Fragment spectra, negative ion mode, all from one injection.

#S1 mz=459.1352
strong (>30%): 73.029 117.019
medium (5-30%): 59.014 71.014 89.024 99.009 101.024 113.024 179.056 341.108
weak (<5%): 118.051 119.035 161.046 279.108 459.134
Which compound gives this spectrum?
Ion C16H27O15-, likely [M-H]- of C16H28O15; structure open. (p = 0.85). Collision energy 27.5.
Peak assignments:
- 59.014 C2H3O2-
- 71.014 C3H3O2-
- 73.029 C3H5O2-
- 89.024 C3H5O3-
- 99.009 C4H3O3-
- 101.024 C4H5O3-
- 113.024 C5H5O3-
- 117.019 C4H5O4-
- 119.035 C4H7O4-
- 179.056 C6H11O6-
- 459.134 C16H27O15- precursor

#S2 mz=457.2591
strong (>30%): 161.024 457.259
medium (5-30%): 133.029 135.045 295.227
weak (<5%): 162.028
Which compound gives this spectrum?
Tentative composition C27H37O6-. (p = 0.87). Collision energy 27.5.
Peak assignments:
- 133.029 C8H5O2-
- 135.045 C8H7O2-
- 161.024 C9H5O3-
- 457.259 C27H37O6- precursor

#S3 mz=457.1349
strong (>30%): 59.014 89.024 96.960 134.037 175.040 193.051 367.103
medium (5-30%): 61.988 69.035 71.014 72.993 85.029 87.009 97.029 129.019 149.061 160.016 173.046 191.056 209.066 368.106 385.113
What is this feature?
Tentative composition C20H25O12-. (p = 0.85). Collision energy 27.5.
Peak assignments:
- 59.014 C2H3O2-
- 69.035 C4H5O-
- 71.014 C3H3O2-
- 72.993 C2HO3-
- 85.029 C4H5O2-
- 87.009 C3H3O3-
- 89.024 C3H5O3-
- 97.029 C5H5O2-
- 129.019 C5H5O4-
- 134.037 C8H6O2-•
- 149.061 C9H9O2-
- 173.046 C7H9O5-
- 175.040 C10H7O3-
- 191.056 C7H11O6-
- 193.051 C10H9O4-
- 209.066 C7H13O7-

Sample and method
Study organism: Bassia scoparia
Acquired on: Q Exactive
Dataset: Reference metabolome of Bassia scoparia, several tissues, redundant spectra removed
